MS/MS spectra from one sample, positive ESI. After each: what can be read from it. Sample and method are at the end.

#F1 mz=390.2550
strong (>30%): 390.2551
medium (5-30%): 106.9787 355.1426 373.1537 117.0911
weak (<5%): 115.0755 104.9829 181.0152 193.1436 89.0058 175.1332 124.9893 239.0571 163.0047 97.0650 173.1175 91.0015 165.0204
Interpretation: Small ions: 173.1175 C9H17O3+, 117.0911 C6H13O2+, 115.0755 C6H11O2+, 97.0650 C6H9O+. Eluted at 6.3 min.

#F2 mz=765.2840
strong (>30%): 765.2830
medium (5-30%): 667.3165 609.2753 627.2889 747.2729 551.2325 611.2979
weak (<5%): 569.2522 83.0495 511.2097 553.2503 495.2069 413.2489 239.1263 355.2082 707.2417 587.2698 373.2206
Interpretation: Precursor loses H2O to 747.2729. Small ions: 83.0495 C5H7O+. Eluted at 6.3 min.

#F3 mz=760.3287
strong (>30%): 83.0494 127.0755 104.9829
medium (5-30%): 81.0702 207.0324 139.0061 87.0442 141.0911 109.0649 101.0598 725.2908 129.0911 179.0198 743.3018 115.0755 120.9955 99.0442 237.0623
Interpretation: Precursor loses NH3 to 743.3018, H2O + NH3 to 725.2908. Small ions: 141.0911 C8H13O2+, 129.0911 C7H13O2+, 127.0755 C7H11O2+, 115.0755 C6H11O2+, 109.0649 C7H9O+, 101.0598 C5H9O2+, 99.0442 C5H7O2+, 87.0442 C4H7O2+, 83.0494 C5H7O+, 81.0702 C6H9+. Eluted at 6.3 min.

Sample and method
Source given for the study: environmental samples
Instrument: Q Exactive
Preparation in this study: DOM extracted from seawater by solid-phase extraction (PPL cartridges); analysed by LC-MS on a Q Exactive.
Setting: coral reef
Method: Q Exactive LC-MS
Material: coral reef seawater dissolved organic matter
Extract: solid-phase extraction (PPL)
Data set: DOM - Curacao Coral Reef
